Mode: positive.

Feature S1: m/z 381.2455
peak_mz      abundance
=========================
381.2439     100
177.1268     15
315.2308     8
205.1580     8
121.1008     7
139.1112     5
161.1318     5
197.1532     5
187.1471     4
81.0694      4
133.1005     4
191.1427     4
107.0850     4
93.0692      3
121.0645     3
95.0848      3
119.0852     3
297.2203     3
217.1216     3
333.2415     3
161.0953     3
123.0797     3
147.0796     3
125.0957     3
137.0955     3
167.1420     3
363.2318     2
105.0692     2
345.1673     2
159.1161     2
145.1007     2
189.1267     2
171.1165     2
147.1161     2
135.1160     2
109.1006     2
Tentative formulas, best first: C22H37O3S+ (100% of fragment height). Assuming C22H37O3S+: main product ions: 333.2415 C21H33O3+, 315.2308 C21H31O2+, 297.2203 C21H29O+, 217.1216 C14H17O2+, 205.1580 C14H21O+, 197.1532 C12H21O2+, 191.1427 C13H19O+, 189.1267 C13H17O+, 187.1471 C14H19+, 177.1268 C12H17O+, 171.1165 C13H15+, 167.1420 C11H19O+, 161.1318 C12H17+, 161.0953 C11H13O+, 159.1161 C12H15+, 147.1161 C11H15+, 147.0796 C10H11O+, 145.1007 C11H13+, 139.1112 C9H15O+, 137.0955 C9H13O+, 135.1160 C10H15+, 133.1005 C10H13+, 125.0957 C8H13O+, 123.0797 C8H11O+, 121.1008 C9H13+, 121.0645 C8H9O+, 119.0852 C9H11+, 109.1006 C8H13+, 107.0850 C8H11+, 105.0692 C8H9+, 95.0848 C7H11+, 93.0692 C7H9+, 81.0694 C6H9+. Precursor loses CH4S to 333.2415. Retention 6.9 min.

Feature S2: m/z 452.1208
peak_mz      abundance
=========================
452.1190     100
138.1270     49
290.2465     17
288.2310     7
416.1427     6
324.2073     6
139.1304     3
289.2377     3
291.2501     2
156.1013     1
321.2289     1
Precursor loses HCl to 416.1427. Low-mass fragments fit 138.1270 C9H16N+. Retention 7.0 min.

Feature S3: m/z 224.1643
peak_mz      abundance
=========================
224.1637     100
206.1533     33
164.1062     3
Likely formula C13H21NO2 ([M+H]+, ion C13H22NO2+). Estimated probability 0.87. Retention 7.1 min.
Annotated peaks: 224.1637 C13H22NO2+ (precursor); 206.1533 C13H20NO+; 164.1062 C10H14NO+

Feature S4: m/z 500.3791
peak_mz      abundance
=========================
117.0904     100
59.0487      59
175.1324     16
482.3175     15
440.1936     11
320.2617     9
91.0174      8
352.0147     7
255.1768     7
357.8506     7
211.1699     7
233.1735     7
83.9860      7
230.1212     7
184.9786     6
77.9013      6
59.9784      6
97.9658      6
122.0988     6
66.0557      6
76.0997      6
Likely PPG (8), CC(O)COC(C)COC(C)COC(C)COC(C)COC(C)COC(C)COC(C)CO (C24H50O9, [M+NH4]+). Class: Organooxygen compounds. Estimated probability 0.77. Retention 7.2 min.
Annotated peaks: 233.1735 C12H25O4+; 175.1324 C9H19O3+; 117.0904 C6H13O2+; 59.0487 C3H7O+
Candidates for C24H50O9 [M+NH4]+, with the chance of each: PPG (8), CC(O)COC(C)COC(C)COC(C)COC(C)COC(C)COC(C)COC(C)CO: 77%; none of these: 23%

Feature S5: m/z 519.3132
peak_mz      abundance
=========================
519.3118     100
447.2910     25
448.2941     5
Likely formula C24H48O10 ([M+Na]+, ion C24H48NaO10+). Class: Carboxylic acids and derivatives. Estimated probability 0.85. Retention 7.2 min.
Annotated peaks: 519.3118 C24H48NaO10+ (precursor); 447.2910 C21H44NaO8+
Candidates for C24H48O10 [M+Na]+, with the chance of each: CC(O)COC(C)COC(C)COC(C)COC(C)COC(C)COC(C)COCCC(=O)O: 22%; CC(O)COC(C)COC(C)COC(C)COC(C)COC(C)COC(C)COC(C)C(=O)O (in silico): 4%; CCCCCCCOCCOCCOCCOCCOCCOCCOCCOCCC(=O)O: 3%; CC(CO)OCC(C)OCC(C)OCC(C)OCC(C)OCC(C)OCC(C)OCCC(=O)O (in silico): 3%; none of these: 68%

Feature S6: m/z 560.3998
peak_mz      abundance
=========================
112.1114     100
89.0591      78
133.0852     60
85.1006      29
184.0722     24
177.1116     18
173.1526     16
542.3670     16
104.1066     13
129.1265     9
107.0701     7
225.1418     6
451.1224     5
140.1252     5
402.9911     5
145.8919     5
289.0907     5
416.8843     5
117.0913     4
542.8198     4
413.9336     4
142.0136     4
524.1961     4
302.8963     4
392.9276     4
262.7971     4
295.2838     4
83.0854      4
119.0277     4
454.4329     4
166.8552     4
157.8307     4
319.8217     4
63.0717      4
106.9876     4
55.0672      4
Best ion formula, uncertain: C26H58NO11+. Class: Organooxygen compounds. Estimated probability 0.78. Retention 7.5 min.
Annotated peaks: 184.0722 C9H12O4+•; 177.1116 C8H17O4+; 173.1526 C10H21O2+; 133.0852 C6H13O3+; 129.1265 C8H17O+; 117.0913 C6H13O2+; 107.0701 C4H11O3+; 89.0591 C4H9O2+; 85.1006 C6H13+

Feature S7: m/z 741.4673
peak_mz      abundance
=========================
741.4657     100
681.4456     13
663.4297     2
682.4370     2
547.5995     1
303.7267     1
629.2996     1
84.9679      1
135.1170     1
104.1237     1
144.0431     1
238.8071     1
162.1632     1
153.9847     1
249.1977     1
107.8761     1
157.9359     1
Best ion formula, uncertain: C45H66NaO7+. A better scan would help confirm this. Estimated probability 0.70. Retention 7.9 min.
Annotated peaks: 741.4657 C45H66NaO7+ (precursor); 681.4456 C43H62NaO5+; 135.1170 C10H15+

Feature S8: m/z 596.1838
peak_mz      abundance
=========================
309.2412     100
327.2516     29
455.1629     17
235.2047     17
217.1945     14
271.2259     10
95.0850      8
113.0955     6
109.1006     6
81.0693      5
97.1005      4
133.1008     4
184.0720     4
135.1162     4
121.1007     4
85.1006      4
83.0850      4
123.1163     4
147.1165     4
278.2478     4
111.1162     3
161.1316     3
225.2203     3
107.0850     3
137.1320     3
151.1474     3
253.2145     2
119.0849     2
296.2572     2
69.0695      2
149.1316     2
Precursor loses C2H8NO4P to 455.1629. Low-mass fragments fit 113.0955 C7H13O+, 109.1006 C8H13+, 95.0850 C7H11+. Retention 7.9 min.

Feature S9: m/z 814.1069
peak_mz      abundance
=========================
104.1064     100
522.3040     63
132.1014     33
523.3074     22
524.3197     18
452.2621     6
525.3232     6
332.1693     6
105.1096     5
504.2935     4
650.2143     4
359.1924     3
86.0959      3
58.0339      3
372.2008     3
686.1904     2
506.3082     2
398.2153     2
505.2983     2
Low-mass fragments fit 132.1014 C6H14NO2+, 104.1064 C5H14NO+. Retention 8.0 min.

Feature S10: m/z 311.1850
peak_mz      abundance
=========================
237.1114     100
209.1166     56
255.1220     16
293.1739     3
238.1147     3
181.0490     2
Likely formula C17H26O5 ([M+H]+, ion C17H27O5+). Estimated probability 0.83. Retention 8.1 min.
Annotated peaks: 255.1220 C13H19O5+; 237.1114 C13H17O4+; 209.1166 C12H17O3+

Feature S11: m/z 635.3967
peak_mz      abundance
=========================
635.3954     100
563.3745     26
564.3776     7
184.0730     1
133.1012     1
Best ion formula, uncertain: C30H60NaO12+. Estimated probability 0.63. Retention 8.3 min.
Candidates for C30H60O12 [M+Na]+, with the chance of each: CCCCCCCCCOCCOCCOCCOCCOCCOCCOCCOCCOCCOCCC(=O)O (in silico): 16%; none of these: 84%

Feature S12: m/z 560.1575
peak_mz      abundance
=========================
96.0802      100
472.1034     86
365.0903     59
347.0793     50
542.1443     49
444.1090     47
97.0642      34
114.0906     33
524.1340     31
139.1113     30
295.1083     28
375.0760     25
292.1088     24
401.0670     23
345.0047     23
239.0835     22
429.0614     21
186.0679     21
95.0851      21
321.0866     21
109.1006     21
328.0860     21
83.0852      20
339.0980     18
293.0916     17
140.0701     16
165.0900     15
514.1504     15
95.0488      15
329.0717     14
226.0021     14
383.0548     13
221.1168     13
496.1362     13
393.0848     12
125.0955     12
Tentative formulas, best first: C30H27ClN3O6+ (92% of fragment height). Precursor loses H2O to 542.1443, 2 H2O to 524.1340, CH2O2 to 514.1504. Low-mass fragments fit 140.0701 C7H10NO2+, 139.1113 C9H15O+, 125.0955 C8H13O+, 114.0906 C6H12NO+, 109.1006 C8H13+, 97.0642 C6H9O+, 96.0802 C6H10N+, 95.0851 C7H11+, 95.0488 C6H7O+, 83.0852 C6H11+. Retention 8.3 min.

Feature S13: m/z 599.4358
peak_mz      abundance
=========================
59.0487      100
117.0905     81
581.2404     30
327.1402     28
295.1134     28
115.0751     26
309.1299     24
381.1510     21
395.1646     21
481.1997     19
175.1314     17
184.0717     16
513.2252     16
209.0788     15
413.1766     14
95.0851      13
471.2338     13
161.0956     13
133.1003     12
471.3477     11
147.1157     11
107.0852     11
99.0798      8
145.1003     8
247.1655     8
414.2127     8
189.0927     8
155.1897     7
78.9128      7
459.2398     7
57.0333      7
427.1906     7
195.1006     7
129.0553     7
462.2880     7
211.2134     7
Likely PPG (10), CC(O)COC(C)COC(C)COC(C)COC(C)COC(C)COC(C)COC(C)COC(C)COC(C)CO or a close isomer (C30H62O11, [M+H]+). Class: Organooxygen compounds. Estimated probability 0.75. Retention 8.4 min.
Annotated peaks: 195.1006 C11H15O3+; 184.0717 C9H12O4+•; 175.1314 C9H19O3+; 161.0956 C11H13O+; 147.1157 C11H15+; 145.1003 C11H13+; 133.1003 C10H13+; 117.0905 C6H13O2+; 115.0751 C6H11O2+; 107.0852 C8H11+; 99.0798 C6H11O+; 95.0851 C7H11+; 59.0487 C3H7O+; 57.0333 C3H5O+
Candidates for C30H62O11 [M+H]+, with the chance of each: PPG (10), CC(O)COC(C)COC(C)COC(C)COC(C)COC(C)COC(C)COC(C)COC(C)COC(C)CO: 43%; CC(O)COC(C)COC(C)COC(C)COC(C)COCC(C)OCC(C)OCC(C)OCC(C)OCC(C)O: 22%; none of these: 35%

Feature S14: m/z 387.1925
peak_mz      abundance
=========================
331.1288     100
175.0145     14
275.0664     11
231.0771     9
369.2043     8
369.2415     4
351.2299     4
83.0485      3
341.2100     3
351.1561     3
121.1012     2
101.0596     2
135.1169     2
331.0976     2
Best ion formula, uncertain: C21H27N2O5+. A better scan would help confirm this. Retention 8.5 min.

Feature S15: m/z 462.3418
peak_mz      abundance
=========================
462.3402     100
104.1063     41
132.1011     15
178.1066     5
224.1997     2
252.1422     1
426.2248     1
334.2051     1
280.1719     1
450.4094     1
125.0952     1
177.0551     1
Tentatively LDGCC 14:0, CCCCCCCCCCCCCC(=O)OCC(O)COC(OCC[N+](C)(C)C)C(=O)[O-] or a related isomer (C24H47NO7, [M+H]+). Estimated probability 0.61. Retention 8.5 min.
Annotated peaks: 462.3402 C24H48NO7+ (precursor); 224.1997 C14H26NO+; 178.1066 C7H16NO4+; 132.1011 C6H14NO2+; 104.1063 C5H14NO+
Candidates for C24H47NO7 [M+H]+, with the chance of each: LDGCC 14:0, CCCCCCCCCCCCCC(=O)OCC(O)COC(OCC[N+](C)(C)C)C(=O)[O-]: 61%; none of these: 39%

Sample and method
Source given for the study: environmental samples
Acquired on: LTQ Orbitrap Elite
Material: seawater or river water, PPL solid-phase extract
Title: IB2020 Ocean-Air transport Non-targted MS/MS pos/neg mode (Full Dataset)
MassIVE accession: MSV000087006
